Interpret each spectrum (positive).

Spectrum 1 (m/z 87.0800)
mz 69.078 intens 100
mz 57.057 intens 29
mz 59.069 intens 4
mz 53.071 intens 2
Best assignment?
Best ion formula, uncertain: C5H11O+. This scan alone may not settle the call. Some main peaks are unassigned, so the spectrum may be mixed. tR 830 s.

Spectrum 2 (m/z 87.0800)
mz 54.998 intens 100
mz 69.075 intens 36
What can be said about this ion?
Ion formula C5H11O+; adduct and structure open. This scan alone may not settle the call. Some main peaks are unassigned, so the spectrum may be mixed. tR 831 s.

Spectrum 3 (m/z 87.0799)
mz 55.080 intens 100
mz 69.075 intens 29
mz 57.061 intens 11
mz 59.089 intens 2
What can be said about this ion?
Ion formula C5H11O+; adduct and structure open. This scan alone may not settle the call. Some main peaks are unassigned, so the spectrum may be mixed. tR 832 s.

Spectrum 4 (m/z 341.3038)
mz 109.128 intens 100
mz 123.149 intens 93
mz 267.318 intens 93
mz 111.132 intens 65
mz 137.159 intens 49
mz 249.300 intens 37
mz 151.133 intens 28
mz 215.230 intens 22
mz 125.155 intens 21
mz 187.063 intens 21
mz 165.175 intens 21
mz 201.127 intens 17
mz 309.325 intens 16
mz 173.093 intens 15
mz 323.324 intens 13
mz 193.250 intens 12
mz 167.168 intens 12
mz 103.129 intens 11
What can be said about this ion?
Best ion formula, uncertain: C21H41O3+. This scan alone may not settle the call. Some main peaks are unassigned, so the spectrum may be mixed. tR 834 s.

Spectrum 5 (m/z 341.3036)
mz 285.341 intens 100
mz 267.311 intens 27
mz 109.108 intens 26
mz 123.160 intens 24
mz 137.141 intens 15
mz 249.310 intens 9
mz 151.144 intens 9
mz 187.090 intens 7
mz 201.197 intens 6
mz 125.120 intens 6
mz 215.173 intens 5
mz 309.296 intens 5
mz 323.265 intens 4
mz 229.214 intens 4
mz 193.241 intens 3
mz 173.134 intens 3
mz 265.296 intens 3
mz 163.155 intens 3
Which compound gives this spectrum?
Best ion formula, uncertain: C21H41O3+. This scan alone may not settle the call. Some main peaks are unassigned, so the spectrum may be mixed. tR 835 s.

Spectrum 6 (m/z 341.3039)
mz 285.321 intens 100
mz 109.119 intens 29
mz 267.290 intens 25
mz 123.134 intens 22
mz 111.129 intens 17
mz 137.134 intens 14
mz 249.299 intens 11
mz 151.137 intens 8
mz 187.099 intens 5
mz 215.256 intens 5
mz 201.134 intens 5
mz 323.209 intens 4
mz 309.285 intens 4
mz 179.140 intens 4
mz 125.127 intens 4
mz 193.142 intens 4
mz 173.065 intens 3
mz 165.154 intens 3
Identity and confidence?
Best ion formula, uncertain: C21H41O3+. This scan alone may not settle the call. Some main peaks are unassigned, so the spectrum may be mixed. tR 836 s.

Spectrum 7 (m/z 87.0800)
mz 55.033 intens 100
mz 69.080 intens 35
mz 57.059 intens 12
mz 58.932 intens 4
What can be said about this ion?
Best ion formula, uncertain: C5H11O+. This scan alone may not settle the call. Some main peaks are unassigned, so the spectrum may be mixed. tR 836 s.

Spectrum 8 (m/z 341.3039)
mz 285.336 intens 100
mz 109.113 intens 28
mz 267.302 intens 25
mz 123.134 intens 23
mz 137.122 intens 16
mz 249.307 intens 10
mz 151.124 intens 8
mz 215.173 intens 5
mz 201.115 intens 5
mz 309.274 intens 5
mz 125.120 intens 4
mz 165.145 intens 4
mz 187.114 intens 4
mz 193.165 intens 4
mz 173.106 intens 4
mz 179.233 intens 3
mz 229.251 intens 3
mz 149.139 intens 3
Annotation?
Best ion formula, uncertain: C21H41O3+. This scan alone may not settle the call. Some main peaks are unassigned, so the spectrum may be mixed. tR 837 s.

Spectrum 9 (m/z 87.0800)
mz 55.055 intens 100 C4H7+ (CH4O lost)
mz 69.085 intens 38
mz 59.072 intens 3
Identity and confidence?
C5H11O+; most likely C5H10O as [M+H]+. No structure assigned. This scan alone may not settle the call. tR 837 s.
Structure candidates for C5H10O [M+H]+, most likely first: Isovaleraldehyde, CC(C)CC=O, p=0.26 | 2-methylbutanal, CCC(C)C=O, p=0.05 | 3-Pentanone, CCC(=O)CC, p=0.04 | not listed, p=0.65

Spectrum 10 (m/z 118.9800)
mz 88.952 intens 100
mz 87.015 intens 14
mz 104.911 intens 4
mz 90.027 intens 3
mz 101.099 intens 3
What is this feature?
Reads as inorganic or metal-containing ion. This scan alone may not settle the call. tR 837 s.

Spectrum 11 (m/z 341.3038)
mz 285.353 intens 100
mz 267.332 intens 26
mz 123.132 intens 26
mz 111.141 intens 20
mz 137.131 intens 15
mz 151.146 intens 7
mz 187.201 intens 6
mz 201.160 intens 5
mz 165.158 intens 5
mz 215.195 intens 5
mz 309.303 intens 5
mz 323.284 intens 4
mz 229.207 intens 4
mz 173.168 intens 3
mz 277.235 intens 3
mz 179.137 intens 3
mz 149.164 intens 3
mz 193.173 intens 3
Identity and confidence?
Best ion formula, uncertain: C21H41O3+. This scan alone may not settle the call. Some main peaks are unassigned, so the spectrum may be mixed. tR 838 s.

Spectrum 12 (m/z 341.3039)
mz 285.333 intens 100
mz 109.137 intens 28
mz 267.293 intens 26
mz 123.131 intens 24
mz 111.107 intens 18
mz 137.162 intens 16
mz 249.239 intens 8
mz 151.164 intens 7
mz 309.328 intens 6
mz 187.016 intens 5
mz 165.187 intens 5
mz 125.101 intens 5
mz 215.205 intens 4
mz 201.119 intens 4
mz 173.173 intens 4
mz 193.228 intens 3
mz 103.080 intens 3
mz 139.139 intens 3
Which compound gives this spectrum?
Best ion formula, uncertain: C21H41O3+. This scan alone may not settle the call. Some main peaks are unassigned, so the spectrum may be mixed. tR 839 s.

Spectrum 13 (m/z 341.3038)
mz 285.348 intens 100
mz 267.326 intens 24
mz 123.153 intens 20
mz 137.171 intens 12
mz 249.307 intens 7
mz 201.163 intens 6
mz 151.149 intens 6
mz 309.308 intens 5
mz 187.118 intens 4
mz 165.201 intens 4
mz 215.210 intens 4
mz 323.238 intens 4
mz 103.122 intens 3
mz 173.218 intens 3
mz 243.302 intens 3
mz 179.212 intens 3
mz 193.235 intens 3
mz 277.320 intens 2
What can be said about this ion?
Best ion formula, uncertain: C21H41O3+. This scan alone may not settle the call. Some main peaks are unassigned, so the spectrum may be mixed. tR 840 s.

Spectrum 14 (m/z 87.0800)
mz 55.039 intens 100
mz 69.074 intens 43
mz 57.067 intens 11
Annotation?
Best ion formula, uncertain: C5H11O+. This scan alone may not settle the call. Some main peaks are unassigned, so the spectrum may be mixed. tR 840 s.

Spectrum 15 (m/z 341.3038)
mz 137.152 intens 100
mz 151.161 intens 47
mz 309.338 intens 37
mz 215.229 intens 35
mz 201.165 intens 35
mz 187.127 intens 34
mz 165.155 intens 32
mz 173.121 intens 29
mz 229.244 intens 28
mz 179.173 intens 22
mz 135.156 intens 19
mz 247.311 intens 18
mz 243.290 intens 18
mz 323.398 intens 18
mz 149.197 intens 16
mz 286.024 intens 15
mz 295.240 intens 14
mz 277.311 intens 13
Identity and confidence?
Best ion formula, uncertain: C21H41O3+. This scan alone may not settle the call. Some main peaks are unassigned, so the spectrum may be mixed. tR 841 s.

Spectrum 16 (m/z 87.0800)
mz 55.054 intens 100 C4H7+ (CH4O lost)
mz 69.061 intens 44
mz 57.073 intens 14
Best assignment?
C5H11O+; most likely C5H10O as [M+H]+. No structure assigned. Class: Organooxygen compounds. This scan alone may not settle the call. tR 841 s.
Structure candidates for C5H10O [M+H]+, most likely first: Isovaleraldehyde, CC(C)CC=O, p=0.14 | 2-methylbutanal, CCC(C)C=O, p=0.07 | 2-methyl-3-buten-2-ol, C=CC(C)(C)O, p=0.05 | 2-penten-1-ol, CCC=CCO, p=0.03 | not listed, p=0.71

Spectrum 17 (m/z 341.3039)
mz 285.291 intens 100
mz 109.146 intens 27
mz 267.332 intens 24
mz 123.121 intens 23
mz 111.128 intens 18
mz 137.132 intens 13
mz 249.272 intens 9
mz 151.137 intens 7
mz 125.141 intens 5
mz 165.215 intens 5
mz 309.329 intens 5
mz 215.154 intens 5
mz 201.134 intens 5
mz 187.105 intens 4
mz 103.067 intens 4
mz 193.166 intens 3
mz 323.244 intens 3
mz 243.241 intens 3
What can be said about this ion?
Best ion formula, uncertain: C21H41O3+. This scan alone may not settle the call. Some main peaks are unassigned, so the spectrum may be mixed. tR 842 s.

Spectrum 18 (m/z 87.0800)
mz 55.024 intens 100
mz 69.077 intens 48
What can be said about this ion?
Best ion formula, uncertain: C5H11O+. This scan alone may not settle the call. Some main peaks are unassigned, so the spectrum may be mixed. tR 842 s.

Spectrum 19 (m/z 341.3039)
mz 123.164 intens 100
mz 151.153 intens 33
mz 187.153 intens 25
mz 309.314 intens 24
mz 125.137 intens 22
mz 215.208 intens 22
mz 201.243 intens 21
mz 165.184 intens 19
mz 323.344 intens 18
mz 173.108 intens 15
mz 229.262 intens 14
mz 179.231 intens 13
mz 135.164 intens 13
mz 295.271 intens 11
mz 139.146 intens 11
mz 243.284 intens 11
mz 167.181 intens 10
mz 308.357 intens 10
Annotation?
Best ion formula, uncertain: C21H41O3+. This scan alone may not settle the call. Some main peaks are unassigned, so the spectrum may be mixed. tR 843 s.

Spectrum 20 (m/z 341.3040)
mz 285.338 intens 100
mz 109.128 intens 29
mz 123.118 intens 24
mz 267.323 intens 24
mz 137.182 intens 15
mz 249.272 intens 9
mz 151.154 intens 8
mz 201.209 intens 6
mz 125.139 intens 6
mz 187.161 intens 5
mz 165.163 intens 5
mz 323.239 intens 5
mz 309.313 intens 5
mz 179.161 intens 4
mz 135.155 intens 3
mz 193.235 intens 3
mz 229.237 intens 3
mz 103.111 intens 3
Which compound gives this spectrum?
Best ion formula, uncertain: C21H41O3+. This scan alone may not settle the call. Some main peaks are unassigned, so the spectrum may be mixed. tR 844 s.

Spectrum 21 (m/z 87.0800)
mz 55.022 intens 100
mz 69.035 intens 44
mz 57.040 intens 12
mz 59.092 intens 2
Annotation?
Best ion formula, uncertain: C5H11O+. This scan alone may not settle the call. Some main peaks are unassigned, so the spectrum may be mixed. tR 844 s.

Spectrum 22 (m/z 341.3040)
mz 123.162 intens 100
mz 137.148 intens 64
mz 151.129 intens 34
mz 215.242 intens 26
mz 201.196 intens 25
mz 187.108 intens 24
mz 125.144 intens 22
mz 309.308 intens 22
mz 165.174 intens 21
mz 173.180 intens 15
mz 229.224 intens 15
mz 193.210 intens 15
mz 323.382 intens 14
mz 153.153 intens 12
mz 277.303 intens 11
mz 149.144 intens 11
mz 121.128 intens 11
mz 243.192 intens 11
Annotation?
Best ion formula, uncertain: C21H41O3+. This scan alone may not settle the call. Some main peaks are unassigned, so the spectrum may be mixed. tR 845 s.

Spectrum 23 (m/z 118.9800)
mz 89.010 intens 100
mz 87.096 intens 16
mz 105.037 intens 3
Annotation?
Reads as inorganic or metal-containing ion. This scan alone may not settle the call. tR 845 s.

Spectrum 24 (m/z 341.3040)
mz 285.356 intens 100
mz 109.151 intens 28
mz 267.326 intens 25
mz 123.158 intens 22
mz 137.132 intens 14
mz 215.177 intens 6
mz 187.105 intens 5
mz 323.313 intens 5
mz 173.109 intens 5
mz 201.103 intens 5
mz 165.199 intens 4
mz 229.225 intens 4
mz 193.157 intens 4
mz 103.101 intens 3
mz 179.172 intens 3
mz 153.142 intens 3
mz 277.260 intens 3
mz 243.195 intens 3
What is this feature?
Best ion formula, uncertain: C21H41O3+. This scan alone may not settle the call. Some main peaks are unassigned, so the spectrum may be mixed. tR 846 s.

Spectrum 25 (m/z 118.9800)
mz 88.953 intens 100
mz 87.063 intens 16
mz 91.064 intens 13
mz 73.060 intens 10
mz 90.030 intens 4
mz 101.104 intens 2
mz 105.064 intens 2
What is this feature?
Reads as inorganic or metal-containing ion. This scan alone may not settle the call. tR 846 s.

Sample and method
Sample origin: Homo sapiens
MS platform: LTQ Orbitrap Velos (Thermo Scientific)
Sample: material: maternal plasma
Dataset: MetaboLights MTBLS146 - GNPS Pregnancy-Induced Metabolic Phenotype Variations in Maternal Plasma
